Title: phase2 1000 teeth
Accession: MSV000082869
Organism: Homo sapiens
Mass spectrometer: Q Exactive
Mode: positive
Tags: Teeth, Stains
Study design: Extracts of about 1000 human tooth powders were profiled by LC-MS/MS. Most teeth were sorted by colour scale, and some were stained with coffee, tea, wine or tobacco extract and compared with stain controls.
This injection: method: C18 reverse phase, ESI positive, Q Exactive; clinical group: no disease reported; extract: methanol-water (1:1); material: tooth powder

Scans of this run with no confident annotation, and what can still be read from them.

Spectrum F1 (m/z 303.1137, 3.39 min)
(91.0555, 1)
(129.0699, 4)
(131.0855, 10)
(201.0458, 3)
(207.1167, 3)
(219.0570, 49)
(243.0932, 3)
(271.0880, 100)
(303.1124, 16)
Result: Mass differences fit CH4O to 271.0880. Tentative formulas, best first: C18H20ClO2+ (score 0.70, explains 96%). Under C18H20ClO2+: main product ions: 271.0880 C17H16ClO+, 219.0570 C13H12ClO+, 131.0855 C10H11+.

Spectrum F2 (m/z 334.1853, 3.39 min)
(87.0441, 2)
(113.0596, 100) C6H9O2+
(135.0804, 8) C9H11O+
(143.0703, 11) C7H11O3+
(155.1066, 8) C9H15O2+
(161.0962, 2)
(179.1066, 33) C11H15O2+
(299.1646, 5)
Result: Ion formula probably C15H28NO7+. A better scan would help confirm this.

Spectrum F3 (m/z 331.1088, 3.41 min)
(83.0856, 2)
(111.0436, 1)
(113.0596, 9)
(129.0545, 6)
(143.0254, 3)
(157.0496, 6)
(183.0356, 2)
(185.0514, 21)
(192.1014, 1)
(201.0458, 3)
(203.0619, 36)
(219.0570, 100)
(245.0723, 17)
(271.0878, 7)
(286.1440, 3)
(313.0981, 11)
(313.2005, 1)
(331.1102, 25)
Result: Mass differences fit H2O to 313.0981, C6H10O4 to 185.0514. Tentative formulas, best first: C17H16FN2O4+ (score 0.64, explains 94%); C18H20O4P+ (score 0.31, explains 92%). The first would be C17H15FN2O4 as [M+H]+. Under C17H16FN2O4+: fragments: 313.0981 C17H14FN2O3+, 271.0878 C15H12FN2O2+, 245.0723 C13H10FN2O2+, 219.0570 C11H8FN2O2+, 203.0619 C11H8FN2O+, 185.0514 C11H6FN2+, 157.0496 C7H9O4+, 129.0545 C6H9O3+, 113.0596 C6H9O2+.

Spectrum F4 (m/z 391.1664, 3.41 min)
(113.0595, 2)
(115.0753, 15) C6H11O2+
(149.0233, 12) C8H5O3+
(155.1066, 1)
(159.0207, 2)
(171.1019, 2)
(181.0415, 3)
(201.0455, 3)
(203.0620, 3)
(219.0569, 36)
(259.0879, 100) C17H11N2O+
(269.0722, 2)
(287.0827, 6) C18H11N2O2+
(305.0930, 17) C18H13N2O3+ (loss of C5H10O)
(355.1451, 1)
(373.1563, 26) C23H21N2O3+ (loss of H2O)
(391.1649, 10) C23H23N2O4+ precursor
Result: Ion formula probably C23H23N2O4+. A better scan would help confirm this.

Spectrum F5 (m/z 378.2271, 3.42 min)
(89.0598, 2)
(97.0648, 10) C6H9O+
(107.0488, 4)
(113.0597, 52) C6H9O2+
(119.0491, 20) C8H7O+
(120.0524, 10)
(133.0856, 2)
(135.0804, 27) C9H11O+
(149.0599, 2)
(150.0631, 2)
(161.0962, 34) C11H13O+
(162.0993, 13)
(179.1067, 100) C11H15O2+
(187.0964, 3)
(192.1102, 3)
(193.0859, 48) C11H13O3+
(209.1171, 4) C12H17O3+
(210.1216, 3)
(223.1333, 6) C13H19O3+
(255.1593, 4)
(343.1903, 25) C21H27O4+ (loss of H2O + NH3)
(378.2217, 4)
Result: C21H32NO5+; most likely C21H28O5 as [M+NH4]+. No structure assigned.
Possible structures for C21H28O5 [M+NH4]+ (probability): 0.20 CC(C)(c1ccc(OCCO)cc1)c1ccc(OCCOCCO)cc1 | 0.80 something else

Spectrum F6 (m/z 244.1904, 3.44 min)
(81.0700, 9) C6H9+
(91.0542, 5) C7H7+
(95.0854, 5) C7H11+
(105.0336, 10) C7H5O+
(106.0368, 4)
(107.0855, 5) C8H11+
(121.1016, 5) C9H13+
(131.0492, 9)
(135.1173, 4)
(144.1022, 4) C7H14NO2+
(163.1482, 13) C12H19+ (loss of CH7NO3)
(173.1329, 5) C13H17+ (loss of H9NO3)
(180.1742, 19) C12H22N+ (loss of CH2O2 + H2O)
(181.1594, 4)
(198.1277, 5)
(203.0620, 21)
(216.1385, 4)
(226.0867, 4)
(226.1220, 29)
(226.1801, 100) C13H24NO2+ (loss of H2O)
(226.2167, 9)
(244.1881, 12) C13H26NO3+ precursor
Result: Likely N-Undecanoylglycine, CCCCCCCCCCC(=O)NCC(=O)O or a close isomer (C13H25NO3, [M+H]+).
Possible structures for C13H25NO3 [M+H]+ (probability): 0.79 N-Undecanoylglycine, CCCCCCCCCCC(=O)NCC(=O)O | 0.21 something else

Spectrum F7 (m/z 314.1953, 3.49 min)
(81.0700, 10) C6H9+
(100.1119, 14)
(113.0597, 82) C6H9O2+
(114.1278, 48)
(121.1012, 9) C9H13+
(123.1168, 11) C9H15+
(139.0753, 14) C8H11O2+
(177.1275, 100) C12H17O+
(179.1431, 10) C12H19O+
(195.1380, 20) C12H19O2+
(200.1649, 10) C11H22NO2+
(205.1223, 78) C13H17O2+
(239.1640, 81) C14H23O3+ (loss of C2H5NO2)
(249.1482, 18) C15H21O3+ (loss of CH7NO2)
(263.1538, 12)
(265.1696, 13)
(267.1591, 19) C15H23O4+ (loss of CH5NO)
(278.1772, 9)
(279.1589, 15) C16H23O4+ (loss of H2O + NH3)
(296.2583, 8)
(297.1185, 19)
(297.1680, 9) C16H25O5+ (loss of NH3)
Result: Ion formula probably C16H28NO5+.

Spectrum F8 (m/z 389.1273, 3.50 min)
(81.0702, 12) C6H9+
(84.0809, 9) C5H10N+
(95.0854, 3)
(102.0913, 22) C5H12NO+
(113.0596, 27) C6H9O2+
(123.1168, 18) C9H15+
(135.0807, 6) C9H11O+
(143.0946, 4)
(145.0492, 6) C6H9O4+
(159.0656, 6)
(187.0732, 13) C10H9N3O+•
(193.1382, 12)
(202.1075, 21) C9H16NO4+
(203.0626, 6) C11H11N2S+
(216.1233, 8)
(219.0579, 9) C11H11N2OS+
(225.0441, 100)
(250.1539, 5)
(259.0888, 6) C14H15N2OS+
(300.2034, 3)
(371.2272, 3)
(389.1244, 36) C18H21N4O4S+ precursor
Result: Ion formula probably C18H21N4O4S+.
